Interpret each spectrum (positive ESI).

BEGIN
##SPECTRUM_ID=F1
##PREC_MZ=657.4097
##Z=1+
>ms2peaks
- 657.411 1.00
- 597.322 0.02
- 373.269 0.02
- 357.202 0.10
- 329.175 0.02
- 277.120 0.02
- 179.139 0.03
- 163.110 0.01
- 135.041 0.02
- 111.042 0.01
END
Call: No confident formula. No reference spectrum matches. Eluted at 805 s.

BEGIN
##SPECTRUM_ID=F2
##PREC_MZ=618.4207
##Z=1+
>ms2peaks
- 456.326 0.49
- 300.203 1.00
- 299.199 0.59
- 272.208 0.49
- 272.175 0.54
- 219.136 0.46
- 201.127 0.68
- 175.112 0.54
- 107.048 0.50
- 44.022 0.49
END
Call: Ion formula probably C40H57O5+. What was isolated is the M+1 isotope of that ion. Eluted at 789 s.

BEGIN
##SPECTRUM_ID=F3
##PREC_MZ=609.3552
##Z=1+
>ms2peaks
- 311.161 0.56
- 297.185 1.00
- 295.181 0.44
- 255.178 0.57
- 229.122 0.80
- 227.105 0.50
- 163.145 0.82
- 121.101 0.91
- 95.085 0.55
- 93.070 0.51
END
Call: Ion formula probably C40H49O5+. This ion alone may not settle the call. Eluted at 808 s.

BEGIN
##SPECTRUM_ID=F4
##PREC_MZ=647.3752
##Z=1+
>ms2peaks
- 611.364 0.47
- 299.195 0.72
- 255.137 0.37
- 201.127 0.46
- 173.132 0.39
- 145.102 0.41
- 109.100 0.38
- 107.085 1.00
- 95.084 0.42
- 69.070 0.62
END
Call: Low-mass fragments fit 173.132 C13H17+, 145.102 C11H13+, 69.070 C5H9+. No confident formula. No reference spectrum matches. Eluted at 774 s.

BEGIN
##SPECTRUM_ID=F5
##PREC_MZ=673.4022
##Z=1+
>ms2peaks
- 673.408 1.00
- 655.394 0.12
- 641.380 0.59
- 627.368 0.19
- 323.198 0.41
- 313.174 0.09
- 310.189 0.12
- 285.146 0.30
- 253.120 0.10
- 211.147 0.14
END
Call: Mass differences fit H2O to 655.394, CH4O to 641.380. No confident formula. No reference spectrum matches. Eluted at 649 s.

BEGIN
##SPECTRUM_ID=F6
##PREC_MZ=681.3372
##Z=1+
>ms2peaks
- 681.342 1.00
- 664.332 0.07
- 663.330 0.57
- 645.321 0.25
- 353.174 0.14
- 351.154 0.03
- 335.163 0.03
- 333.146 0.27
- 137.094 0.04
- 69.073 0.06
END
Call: Mass differences fit H2O to 663.330, 2 H2O to 645.321. No confident formula. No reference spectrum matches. Eluted at 721 s.

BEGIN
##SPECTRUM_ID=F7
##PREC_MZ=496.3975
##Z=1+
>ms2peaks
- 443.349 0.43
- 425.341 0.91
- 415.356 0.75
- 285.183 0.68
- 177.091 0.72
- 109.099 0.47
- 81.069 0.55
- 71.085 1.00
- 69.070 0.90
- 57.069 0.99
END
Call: Ion formula probably C29H54NO5+. Eluted at 790 s.
Fragment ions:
  57.069: C4H9+
  69.070: C5H9+
  71.085: C5H11+
  81.069: C6H9+
  177.091: C11H13O2+
  415.356: C28H47O2+ loss of CH7NO3
  425.341: C29H45O2+ loss of H9NO3

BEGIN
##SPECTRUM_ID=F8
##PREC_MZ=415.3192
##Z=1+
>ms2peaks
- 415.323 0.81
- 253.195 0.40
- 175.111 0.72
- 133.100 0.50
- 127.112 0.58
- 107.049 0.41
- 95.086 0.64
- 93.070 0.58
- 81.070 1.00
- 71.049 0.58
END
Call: C27H43O3+; most likely C27H42O3 as [M+H]+. No structure assigned. Eluted at 694 s.
Fragment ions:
  71.049: C4H7O+
  81.070: C6H9+
  93.070: C7H9+
  95.086: C7H11+
  107.049: C7H7O+
  127.112: C8H15O+
  133.100: C10H13+
  175.111: C12H15O+
  253.195: C19H25+
  415.323: C27H43O3+ (precursor)
Chance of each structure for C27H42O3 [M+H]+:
  CC(C)C(=O)CCC(C)C1CCC2C3C(=O)C=C4CC(O)CCC4(C)C3CCC12C, p=14%
  CC(CCC(O)C(C)(C)O)C1CCC2C3C(=O)C=C4C=CCCC4(C)C3CCC12C, p=7%
  other, p=79%

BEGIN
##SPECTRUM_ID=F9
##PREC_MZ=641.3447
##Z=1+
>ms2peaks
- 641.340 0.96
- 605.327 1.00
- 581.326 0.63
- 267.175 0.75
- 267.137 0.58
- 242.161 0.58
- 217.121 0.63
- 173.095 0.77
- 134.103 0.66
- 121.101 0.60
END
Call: Mass differences fit 2 H2O to 605.327, C2H4O2 to 581.326. Low-mass fragments fit 121.101 C9H13+. No confident formula. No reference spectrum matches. Eluted at 669 s.

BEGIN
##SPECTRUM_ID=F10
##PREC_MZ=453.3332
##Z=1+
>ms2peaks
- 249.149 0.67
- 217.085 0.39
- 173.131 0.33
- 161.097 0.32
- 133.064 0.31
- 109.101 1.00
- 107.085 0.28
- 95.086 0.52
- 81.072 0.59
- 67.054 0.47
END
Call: Ion formula probably C30H45O3+. This ion alone may not settle the call. Eluted at 661 s.

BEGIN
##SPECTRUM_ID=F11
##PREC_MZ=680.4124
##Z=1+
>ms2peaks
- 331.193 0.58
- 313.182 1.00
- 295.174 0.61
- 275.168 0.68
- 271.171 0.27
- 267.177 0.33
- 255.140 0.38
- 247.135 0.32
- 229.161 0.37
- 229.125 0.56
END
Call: No confident formula. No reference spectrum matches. Eluted at 710 s.

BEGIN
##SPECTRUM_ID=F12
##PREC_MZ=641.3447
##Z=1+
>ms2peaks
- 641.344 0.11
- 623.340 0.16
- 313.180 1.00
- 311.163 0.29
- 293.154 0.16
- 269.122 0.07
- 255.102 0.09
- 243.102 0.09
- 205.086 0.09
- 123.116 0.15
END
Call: Ion formula probably C40H49O7+. Eluted at 720 s.
Fragment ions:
  205.086: C12H13O3+
  243.102: C15H15O3+
  255.102: C16H15O3+
  293.154: C20H21O2+
  311.163: C20H23O3+
  313.180: C20H25O3+
  641.344: C40H49O7+ (precursor)

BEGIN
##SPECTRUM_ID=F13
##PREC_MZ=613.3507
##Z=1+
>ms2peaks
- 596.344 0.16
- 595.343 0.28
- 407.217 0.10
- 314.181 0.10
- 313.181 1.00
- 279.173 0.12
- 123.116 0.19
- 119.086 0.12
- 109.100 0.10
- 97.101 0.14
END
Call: Mass differences fit H2O to 595.343. Low-mass fragments fit 123.116 C9H15+, 119.086 C9H11+, 97.101 C7H13+. No confident formula. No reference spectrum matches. Eluted at 723 s.

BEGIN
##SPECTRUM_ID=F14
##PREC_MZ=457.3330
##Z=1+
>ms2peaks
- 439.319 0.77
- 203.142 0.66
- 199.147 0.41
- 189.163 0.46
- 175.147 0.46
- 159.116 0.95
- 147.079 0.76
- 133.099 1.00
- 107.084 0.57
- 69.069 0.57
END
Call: Low-mass fragments fit 69.069 C5H9+. No confident formula. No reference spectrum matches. Eluted at 655 s.

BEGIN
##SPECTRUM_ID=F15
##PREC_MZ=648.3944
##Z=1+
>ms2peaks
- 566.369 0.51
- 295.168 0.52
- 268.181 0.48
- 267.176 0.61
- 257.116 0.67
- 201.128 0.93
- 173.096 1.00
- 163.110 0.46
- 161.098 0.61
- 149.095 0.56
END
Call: No confident formula. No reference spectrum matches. Eluted at 706 s.

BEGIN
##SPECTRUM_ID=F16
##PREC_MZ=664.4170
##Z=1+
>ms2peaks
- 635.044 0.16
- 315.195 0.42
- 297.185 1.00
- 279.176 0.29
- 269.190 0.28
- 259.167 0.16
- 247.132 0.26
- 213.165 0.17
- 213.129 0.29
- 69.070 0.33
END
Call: Low-mass fragments fit 69.070 C5H9+. No confident formula. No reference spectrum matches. Eluted at 702 s.

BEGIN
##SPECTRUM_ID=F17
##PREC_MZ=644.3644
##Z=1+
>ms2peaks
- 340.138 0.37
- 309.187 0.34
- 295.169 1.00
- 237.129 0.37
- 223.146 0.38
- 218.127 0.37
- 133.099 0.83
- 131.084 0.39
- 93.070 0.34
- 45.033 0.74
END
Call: Low-mass fragments fit 93.070 C7H9+, 45.033 C2H5O+. No confident formula. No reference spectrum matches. Eluted at 699 s.

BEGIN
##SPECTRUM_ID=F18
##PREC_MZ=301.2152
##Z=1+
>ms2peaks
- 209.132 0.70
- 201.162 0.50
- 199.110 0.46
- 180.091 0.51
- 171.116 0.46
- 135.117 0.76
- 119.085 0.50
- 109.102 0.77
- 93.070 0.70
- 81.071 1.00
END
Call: Composition C20H29O2+; not identified further. Eluted at 788 s.

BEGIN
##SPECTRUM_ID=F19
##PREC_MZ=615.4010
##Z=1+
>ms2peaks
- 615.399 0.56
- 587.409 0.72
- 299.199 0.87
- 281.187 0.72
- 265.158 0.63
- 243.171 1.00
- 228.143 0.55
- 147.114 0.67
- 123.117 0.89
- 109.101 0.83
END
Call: Mass differences fit CO to 587.409. Low-mass fragments fit 123.117 C9H15+, 109.101 C8H13+. No confident formula. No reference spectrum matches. Eluted at 767 s.

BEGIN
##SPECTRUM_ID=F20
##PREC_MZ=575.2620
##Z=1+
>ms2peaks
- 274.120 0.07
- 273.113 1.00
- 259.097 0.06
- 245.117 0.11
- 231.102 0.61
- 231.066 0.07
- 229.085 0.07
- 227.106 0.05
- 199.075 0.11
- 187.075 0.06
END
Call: Ion formula probably C34H39O8+. Eluted at 645 s.
Fragment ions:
  187.075: C12H11O2+
  199.075: C13H11O2+
  227.106: C15H15O2+
  229.085: C14H13O3+
  231.066: C13H11O4+
  231.102: C14H15O3+
  245.117: C15H17O3+
  259.097: C15H15O4+
  273.113: C16H17O4+

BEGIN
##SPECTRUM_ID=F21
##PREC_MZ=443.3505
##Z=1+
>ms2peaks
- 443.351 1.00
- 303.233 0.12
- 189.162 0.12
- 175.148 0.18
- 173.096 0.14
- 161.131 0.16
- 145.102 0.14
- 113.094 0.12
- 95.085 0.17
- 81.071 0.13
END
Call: Composition C29H47O3+; not identified further. Eluted at 682 s.

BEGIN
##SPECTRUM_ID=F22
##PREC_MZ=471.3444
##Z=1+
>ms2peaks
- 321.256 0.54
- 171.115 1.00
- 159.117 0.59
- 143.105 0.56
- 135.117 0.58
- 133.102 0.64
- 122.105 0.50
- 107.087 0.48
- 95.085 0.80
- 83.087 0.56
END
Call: Composition C30H47O4+; not identified further. Eluted at 650 s.

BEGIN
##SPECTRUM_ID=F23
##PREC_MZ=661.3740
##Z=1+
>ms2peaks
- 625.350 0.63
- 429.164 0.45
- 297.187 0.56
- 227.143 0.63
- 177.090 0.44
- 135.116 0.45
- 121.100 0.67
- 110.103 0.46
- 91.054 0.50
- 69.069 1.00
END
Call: Low-mass fragments fit 69.069 C5H9+. No confident formula. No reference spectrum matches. Eluted at 774 s.

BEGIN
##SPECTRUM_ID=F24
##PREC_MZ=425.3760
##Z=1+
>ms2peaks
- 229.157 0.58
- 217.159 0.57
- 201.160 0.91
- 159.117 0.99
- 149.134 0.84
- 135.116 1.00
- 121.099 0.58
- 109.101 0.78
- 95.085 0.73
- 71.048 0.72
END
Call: Composition C30H49O+; not identified further. Eluted at 768 s.

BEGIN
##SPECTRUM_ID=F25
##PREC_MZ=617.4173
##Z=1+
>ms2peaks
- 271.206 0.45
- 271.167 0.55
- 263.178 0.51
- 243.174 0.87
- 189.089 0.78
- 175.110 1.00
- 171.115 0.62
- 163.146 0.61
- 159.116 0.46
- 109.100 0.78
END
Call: Ion formula probably C40H57O5+. A better scan would help confirm this. Eluted at 790 s.

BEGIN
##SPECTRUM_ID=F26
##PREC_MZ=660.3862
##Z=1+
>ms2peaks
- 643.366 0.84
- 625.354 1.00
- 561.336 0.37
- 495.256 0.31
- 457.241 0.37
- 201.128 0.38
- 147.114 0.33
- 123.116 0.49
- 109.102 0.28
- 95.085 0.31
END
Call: Mass differences fit H2O + NH3 to 625.354. Low-mass fragments fit 123.116 C9H15+, 109.102 C8H13+, 95.085 C7H11+. No confident formula. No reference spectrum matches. Eluted at 698 s.

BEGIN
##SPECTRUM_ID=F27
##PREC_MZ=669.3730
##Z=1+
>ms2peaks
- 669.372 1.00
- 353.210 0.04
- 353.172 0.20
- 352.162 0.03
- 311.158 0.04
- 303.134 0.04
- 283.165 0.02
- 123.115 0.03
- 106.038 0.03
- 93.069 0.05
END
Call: Low-mass fragments fit 93.069 C7H9+. No confident formula. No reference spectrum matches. Eluted at 769 s.

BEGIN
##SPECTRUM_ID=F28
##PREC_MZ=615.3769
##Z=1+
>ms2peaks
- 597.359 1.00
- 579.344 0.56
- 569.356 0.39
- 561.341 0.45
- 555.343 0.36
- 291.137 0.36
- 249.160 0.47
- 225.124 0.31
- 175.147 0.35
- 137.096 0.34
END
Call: Low-mass fragments fit 137.096 C9H13O+. No confident formula. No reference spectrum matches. Eluted at 804 s.

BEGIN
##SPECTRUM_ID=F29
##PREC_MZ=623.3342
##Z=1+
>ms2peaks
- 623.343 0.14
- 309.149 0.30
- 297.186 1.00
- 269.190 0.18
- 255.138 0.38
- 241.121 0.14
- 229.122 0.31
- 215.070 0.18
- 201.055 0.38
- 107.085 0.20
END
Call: Low-mass fragments fit 107.085 C8H11+. No confident formula. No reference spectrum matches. Eluted at 743 s.

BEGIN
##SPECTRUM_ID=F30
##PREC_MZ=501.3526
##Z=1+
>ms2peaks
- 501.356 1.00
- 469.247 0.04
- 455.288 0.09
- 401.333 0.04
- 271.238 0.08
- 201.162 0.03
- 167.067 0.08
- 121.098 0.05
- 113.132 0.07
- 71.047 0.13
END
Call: Ion formula probably C29H50NaO5+. This ion alone may not settle the call. Eluted at 795 s.

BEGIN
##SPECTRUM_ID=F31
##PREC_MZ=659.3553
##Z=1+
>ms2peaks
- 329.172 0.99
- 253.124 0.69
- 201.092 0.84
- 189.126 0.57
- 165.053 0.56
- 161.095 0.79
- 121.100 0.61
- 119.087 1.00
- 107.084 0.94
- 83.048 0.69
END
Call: Ion formula probably C40H51O8+. This ion alone may not settle the call. Eluted at 724 s.

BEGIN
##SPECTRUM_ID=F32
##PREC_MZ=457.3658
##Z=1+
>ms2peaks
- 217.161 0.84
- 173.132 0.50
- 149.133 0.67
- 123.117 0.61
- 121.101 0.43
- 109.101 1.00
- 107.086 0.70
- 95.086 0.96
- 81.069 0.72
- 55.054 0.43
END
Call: C30H49O3+; most likely C30H48O3 as [M+H]+. No structure assigned. Eluted at 702 s.
Fragment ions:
  55.054: C4H7+
  81.069: C6H9+
  95.086: C7H11+
  107.086: C8H11+
  109.101: C8H13+
  121.101: C9H13+
  123.117: C9H15+
  149.133: C11H17+
  173.132: C13H17+

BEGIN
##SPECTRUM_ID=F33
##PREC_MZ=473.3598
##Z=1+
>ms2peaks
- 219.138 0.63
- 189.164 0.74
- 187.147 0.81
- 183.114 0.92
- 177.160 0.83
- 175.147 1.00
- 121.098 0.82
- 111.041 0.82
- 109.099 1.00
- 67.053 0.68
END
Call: Ion formula probably C30H49O4+. Some main peaks are unassigned, so the spectrum may be mixed. Eluted at 647 s.

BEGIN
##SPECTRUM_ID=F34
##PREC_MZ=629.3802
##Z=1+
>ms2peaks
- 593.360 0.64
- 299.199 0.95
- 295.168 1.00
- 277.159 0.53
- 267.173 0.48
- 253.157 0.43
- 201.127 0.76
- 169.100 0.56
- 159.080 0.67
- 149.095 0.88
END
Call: Composition C40H53O6+; not identified further. A better scan would help confirm this. Eluted at 793 s.

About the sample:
Sample origin: Sandwithia guyanensis
Mass spectrometer: 6520 Quadrupole Time-of-Flight LC/MS
Preparation in this study: Bark extract fractionated chromatographically; fractions analysed by LC-MS/MS in positive mode on an Agilent 6520 QTOF.
Sample: fraction: F9; material: bark
Project: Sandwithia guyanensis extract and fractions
Tags: Sandwithia, Euphorbiaceae
MassIVE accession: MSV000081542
